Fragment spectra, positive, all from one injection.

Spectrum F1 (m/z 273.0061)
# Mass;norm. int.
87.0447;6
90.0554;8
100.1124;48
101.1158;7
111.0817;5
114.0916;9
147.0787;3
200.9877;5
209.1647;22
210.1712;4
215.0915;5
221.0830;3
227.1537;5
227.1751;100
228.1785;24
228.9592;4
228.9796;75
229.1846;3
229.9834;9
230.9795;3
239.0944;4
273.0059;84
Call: Low-mass fragments fit 87.0447 C4H7O2+. Eluted at 1.4 min.

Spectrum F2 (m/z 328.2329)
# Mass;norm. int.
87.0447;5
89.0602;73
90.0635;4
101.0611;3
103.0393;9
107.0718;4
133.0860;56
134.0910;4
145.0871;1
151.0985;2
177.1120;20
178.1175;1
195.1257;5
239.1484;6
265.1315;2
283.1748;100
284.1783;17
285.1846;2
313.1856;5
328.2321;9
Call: Fragments: 283.1748 C12H27O7+, 177.1120 C8H17O4+, 89.0602 C4H9O2+. [M+NH4]+ of C14H30O7; best candidate, uncertain: CCOCCOCCOCCOCCOCCOCCO. Likely class: Organooxygen compounds. Estimated probability 0.62. Eluted at 1.4 min.
Structure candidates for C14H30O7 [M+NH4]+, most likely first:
  CCOCCOCCOCCOCCOCCOCCO, p=0.62
  not listed, p=0.38

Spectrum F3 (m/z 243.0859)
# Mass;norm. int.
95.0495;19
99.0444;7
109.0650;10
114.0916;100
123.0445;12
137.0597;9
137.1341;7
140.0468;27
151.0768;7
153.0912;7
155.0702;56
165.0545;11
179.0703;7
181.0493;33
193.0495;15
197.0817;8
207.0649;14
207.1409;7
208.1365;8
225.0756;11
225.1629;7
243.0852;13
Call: Ion formula C11H15O6+; adduct and structure open. Estimated probability 1.00. Eluted at 1.4 min.

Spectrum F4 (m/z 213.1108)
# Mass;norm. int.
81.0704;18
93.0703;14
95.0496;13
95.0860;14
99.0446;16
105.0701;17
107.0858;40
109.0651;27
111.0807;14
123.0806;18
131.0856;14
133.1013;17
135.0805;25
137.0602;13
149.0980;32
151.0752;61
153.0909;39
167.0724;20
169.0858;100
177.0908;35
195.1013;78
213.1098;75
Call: Mass differences fit H2O to 195.1013, 2 H2O to 177.0908, C2H4O2 to 153.0909. Low-mass fragments fit 135.0805 C9H11O+, 123.0806 C8H11O+, 109.0651 C7H9O+, 107.0858 C8H11+, 105.0701 C8H9+, 99.0446 C5H7O2+, 93.0703 C7H9+, 81.0704 C6H9+. Eluted at 1.4 min.

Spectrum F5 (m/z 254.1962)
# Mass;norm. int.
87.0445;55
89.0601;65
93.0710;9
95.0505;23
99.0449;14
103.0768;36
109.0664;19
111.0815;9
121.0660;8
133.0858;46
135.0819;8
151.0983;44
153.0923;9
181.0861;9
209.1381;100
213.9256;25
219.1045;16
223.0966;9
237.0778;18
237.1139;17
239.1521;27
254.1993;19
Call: C11H28NO5+; most likely C11H24O5 as [M+NH4]+. No structure assigned. Estimated probability 0.76. Eluted at 1.4 min.

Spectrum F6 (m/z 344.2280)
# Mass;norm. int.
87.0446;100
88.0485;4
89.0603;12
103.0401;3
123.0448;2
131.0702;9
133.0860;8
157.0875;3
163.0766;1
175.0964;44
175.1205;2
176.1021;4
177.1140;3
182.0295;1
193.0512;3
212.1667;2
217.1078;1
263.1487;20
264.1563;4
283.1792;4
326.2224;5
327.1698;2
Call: Fragment formulas: 263.1487 C12H23O6+, 175.0964 C8H15O4+, 89.0603 C4H9O2+, 87.0446 C4H7O2+. Likely heptaethylene glycol, OCCOCCOCCOCCOCCOCCOCCO (C14H30O8, [M+NH4]+). Likely class: Organooxygen compounds. Estimated probability 0.82. Eluted at 1.4 min.
Structure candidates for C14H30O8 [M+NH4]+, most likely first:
  heptaethylene glycol, OCCOCCOCCOCCOCCOCCOCCO, p=0.82
  not listed, p=0.18

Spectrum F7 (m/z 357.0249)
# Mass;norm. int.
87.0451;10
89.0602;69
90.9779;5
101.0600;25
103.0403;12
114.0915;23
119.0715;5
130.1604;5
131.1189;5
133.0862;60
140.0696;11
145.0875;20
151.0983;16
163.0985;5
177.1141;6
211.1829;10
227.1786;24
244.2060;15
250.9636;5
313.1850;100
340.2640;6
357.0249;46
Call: Ion formula probably C12H14NaO9S+. Another ion of the same compound would help confirm this. Eluted at 1.4 min.

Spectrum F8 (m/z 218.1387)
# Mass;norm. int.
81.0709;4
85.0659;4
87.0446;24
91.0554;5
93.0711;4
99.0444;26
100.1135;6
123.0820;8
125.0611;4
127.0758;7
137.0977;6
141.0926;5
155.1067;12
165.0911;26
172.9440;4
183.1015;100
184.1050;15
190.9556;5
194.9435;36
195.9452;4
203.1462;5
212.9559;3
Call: C10H20NO4+; most likely C10H16O4 as [M+NH4]+. No structure assigned. This scan alone may not settle the call. Estimated probability 0.92. Eluted at 1.4 min.
Structure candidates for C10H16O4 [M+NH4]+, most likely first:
  6,9-dioxo-decanoic acid, CC(=O)CCC(=O)CCCCC(=O)O, p=0.21
  not listed, p=0.79

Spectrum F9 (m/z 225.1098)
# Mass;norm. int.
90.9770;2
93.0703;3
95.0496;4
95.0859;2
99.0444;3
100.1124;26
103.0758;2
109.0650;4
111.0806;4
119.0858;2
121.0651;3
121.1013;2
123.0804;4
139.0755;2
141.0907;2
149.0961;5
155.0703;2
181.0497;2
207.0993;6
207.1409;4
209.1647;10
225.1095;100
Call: Ion formula probably C10H18NaO4+. Eluted at 1.4 min.

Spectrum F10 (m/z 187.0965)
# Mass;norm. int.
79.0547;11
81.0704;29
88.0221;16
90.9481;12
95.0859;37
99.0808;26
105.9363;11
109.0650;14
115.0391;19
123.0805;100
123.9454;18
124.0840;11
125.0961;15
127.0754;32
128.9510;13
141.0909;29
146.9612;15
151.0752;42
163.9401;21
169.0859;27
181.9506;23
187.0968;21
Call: Peaks explained: 151.0752 C9H11O2+, 123.0805 C8H11O+, 95.0859 C7H11+. C9H15O4+; most likely C9H14O4 as [M+H]+. No structure assigned. Estimated probability 0.77. Eluted at 1.5 min.

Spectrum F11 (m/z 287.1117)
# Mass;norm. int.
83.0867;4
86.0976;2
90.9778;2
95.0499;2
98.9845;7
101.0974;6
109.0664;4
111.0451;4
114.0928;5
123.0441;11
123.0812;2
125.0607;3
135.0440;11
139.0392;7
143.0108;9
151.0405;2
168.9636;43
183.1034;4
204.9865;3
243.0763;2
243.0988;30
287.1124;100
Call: Ion formula probably C13H19O7+. This scan alone may not settle the call. Eluted at 1.5 min.

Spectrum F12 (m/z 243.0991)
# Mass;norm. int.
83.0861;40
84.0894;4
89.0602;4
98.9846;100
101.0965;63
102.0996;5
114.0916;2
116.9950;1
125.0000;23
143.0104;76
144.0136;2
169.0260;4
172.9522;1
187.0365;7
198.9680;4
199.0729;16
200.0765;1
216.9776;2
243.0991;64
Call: [M+H]+ of C8H19O6P; best candidate, uncertain: 2-butoxyethyl 2-hydroxyethyl hydrogen phosphate, CCCCOCCOP(=O)(O)OCCO. Likely class: Organic phosphoric acids and derivatives. Estimated probability 0.63. Eluted at 1.5 min.
Structure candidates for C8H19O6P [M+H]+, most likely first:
  2-butoxyethyl 2-hydroxyethyl hydrogen phosphate, CCCCOCCOP(=O)(O)OCCO, p=0.63
  not listed, p=0.37

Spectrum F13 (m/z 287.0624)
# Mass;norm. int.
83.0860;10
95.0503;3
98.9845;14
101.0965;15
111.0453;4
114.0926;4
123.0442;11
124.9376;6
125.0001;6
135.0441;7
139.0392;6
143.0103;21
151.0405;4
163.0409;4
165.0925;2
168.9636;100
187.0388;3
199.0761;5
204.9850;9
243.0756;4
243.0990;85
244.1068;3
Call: Reads as metal adduct ion. Estimated probability 0.50. Eluted at 1.5 min.

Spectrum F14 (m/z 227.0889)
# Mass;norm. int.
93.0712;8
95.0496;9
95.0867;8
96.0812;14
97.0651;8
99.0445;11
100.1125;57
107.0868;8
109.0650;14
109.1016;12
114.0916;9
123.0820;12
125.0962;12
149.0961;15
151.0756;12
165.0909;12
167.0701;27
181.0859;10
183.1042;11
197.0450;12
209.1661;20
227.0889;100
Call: Ion formula C9H16NaO5+; adduct and structure open. Another ion of the same compound would help confirm this. Eluted at 1.5 min.

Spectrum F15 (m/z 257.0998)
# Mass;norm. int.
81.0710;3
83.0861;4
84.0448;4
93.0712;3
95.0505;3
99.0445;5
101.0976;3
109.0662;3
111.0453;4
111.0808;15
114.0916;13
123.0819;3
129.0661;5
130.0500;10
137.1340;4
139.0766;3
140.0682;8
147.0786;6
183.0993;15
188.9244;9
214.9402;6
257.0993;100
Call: Ion formula probably C10H18NaO6+. Another ion of the same compound would help confirm this. Eluted at 1.5 min.

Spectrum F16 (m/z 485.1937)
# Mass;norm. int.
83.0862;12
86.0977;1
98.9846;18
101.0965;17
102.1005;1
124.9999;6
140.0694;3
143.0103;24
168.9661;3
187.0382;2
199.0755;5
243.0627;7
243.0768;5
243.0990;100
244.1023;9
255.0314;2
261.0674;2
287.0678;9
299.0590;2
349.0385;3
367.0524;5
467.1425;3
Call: Possibly a dimer of the ion at 243.0990. Low-mass fragments fit 101.0965 C6H13O+, 83.0862 C6H11+. Eluted at 1.6 min.

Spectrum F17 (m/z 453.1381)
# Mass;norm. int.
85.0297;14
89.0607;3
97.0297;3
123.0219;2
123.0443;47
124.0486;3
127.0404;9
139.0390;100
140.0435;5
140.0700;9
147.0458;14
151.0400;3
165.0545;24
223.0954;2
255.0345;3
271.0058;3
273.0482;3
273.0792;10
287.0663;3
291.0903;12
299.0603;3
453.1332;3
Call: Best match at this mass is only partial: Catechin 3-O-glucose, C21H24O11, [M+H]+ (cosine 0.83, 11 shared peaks). Low-mass fragments fit 139.0390 C7H7O3+, 123.0443 C7H7O2+. Eluted at 1.6 min.

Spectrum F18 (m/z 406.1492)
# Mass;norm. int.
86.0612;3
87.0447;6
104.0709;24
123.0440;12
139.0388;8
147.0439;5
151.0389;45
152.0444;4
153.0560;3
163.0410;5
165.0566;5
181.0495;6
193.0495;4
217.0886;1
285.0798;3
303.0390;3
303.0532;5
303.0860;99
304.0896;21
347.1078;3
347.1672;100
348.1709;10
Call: C20H24NO8+; most likely C20H23NO8 as [M+H]+. No structure assigned. Estimated probability 0.75. Eluted at 1.6 min.
Structure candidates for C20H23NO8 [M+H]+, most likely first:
  O=C(O)CCCNCc1c(O)cc(O)c2c1OC(c1ccc(O)c(O)c1)C(O)C2 (in silico), p=0.14
  not listed, p=0.86

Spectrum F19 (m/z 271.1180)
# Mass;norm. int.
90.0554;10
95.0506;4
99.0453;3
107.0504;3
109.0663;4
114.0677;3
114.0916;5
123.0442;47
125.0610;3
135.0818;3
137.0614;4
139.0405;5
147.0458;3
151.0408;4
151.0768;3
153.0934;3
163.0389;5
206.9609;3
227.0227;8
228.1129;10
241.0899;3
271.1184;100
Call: Mass differences fit HNCO to 228.1129. Low-mass fragments fit 123.0442 C7H7O2+, 114.0916 C6H12NO+, 90.0554 C3H8NO2+. Eluted at 1.6 min.

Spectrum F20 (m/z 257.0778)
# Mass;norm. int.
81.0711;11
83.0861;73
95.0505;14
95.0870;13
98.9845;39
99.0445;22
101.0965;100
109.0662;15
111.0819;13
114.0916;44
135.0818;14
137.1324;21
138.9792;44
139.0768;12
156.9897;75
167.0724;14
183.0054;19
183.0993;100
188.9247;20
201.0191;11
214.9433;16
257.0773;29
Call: C8H18O7P+; most likely C8H17O7P as [M+H]+. No structure assigned. Another ion of the same compound would help confirm this. Estimated probability 0.71. Eluted at 1.6 min.

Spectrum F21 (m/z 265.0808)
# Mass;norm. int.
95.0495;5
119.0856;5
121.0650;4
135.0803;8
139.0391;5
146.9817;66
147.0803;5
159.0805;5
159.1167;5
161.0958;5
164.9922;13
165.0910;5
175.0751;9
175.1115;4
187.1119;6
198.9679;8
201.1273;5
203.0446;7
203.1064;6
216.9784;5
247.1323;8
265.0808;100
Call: C8H19NaO6P+; most likely C8H19O6P as [M+Na]+. No structure assigned. This scan alone may not settle the call. Estimated probability 0.83. Eluted at 1.6 min.
Structure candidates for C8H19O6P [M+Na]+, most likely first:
  2-butoxyethyl 2-hydroxyethyl hydrogen phosphate, CCCCOCCOP(=O)(O)OCCO, p=0.34
  not listed, p=0.66

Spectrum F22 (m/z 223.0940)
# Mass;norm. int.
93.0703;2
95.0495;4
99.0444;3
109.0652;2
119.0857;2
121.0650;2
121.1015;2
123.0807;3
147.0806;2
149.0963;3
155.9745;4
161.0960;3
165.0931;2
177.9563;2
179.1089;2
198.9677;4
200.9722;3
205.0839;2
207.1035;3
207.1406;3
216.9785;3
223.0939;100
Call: Ion formula probably C10H16NaO4+. Eluted at 1.6 min.

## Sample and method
Source: Homo sapiens
Mass spectrometer: Q Exactive
Preparation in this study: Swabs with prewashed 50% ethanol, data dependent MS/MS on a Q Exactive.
Extract: 50% ethanol swab
Material: skin or object surface swab
Project: MS Group 4 Person 4.1 through 4.4
